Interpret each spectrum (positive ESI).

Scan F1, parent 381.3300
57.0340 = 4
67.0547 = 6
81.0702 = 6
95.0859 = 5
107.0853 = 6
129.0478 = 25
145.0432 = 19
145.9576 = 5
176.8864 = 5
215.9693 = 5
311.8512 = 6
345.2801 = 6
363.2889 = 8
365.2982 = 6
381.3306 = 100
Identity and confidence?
By mass alone: 107.0853 C8H11+, 95.0859 C7H11+, 81.0702 C6H9+, 67.0547 C5H7+, 57.0340 C3H5O+. It comes off at 402 s.

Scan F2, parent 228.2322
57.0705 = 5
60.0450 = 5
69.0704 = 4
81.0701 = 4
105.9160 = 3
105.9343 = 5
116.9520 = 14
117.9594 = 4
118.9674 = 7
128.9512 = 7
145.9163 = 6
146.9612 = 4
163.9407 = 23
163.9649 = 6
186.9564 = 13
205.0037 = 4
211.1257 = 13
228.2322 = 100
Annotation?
The ion is C14H30NO+. This scan alone may not settle the call. It comes off at 403 s.

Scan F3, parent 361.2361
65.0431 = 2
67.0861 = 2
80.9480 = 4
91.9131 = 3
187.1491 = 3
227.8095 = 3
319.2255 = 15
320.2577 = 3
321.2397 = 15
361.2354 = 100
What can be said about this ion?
Losses from the precursor: C2H2O to 319.2255. Best ion formula, uncertain: C20H34NaO4+. This scan alone may not settle the call. (p = 0.68). It comes off at 403 s.
Candidates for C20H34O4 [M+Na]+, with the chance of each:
- Nuapapuin b, C=C1CCCC(C)(C)C1CCC1(C)CCC(C(C)C(=O)OC)OO1 0.10
- something else 0.90

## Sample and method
Mass spectrometer: Q Exactive
Study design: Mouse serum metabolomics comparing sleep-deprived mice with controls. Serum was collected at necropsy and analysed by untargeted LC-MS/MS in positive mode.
Run details: run type: blank; method: C18 reverse phase, positive mode, Q Exactive
Title: ONR Primary - plasma
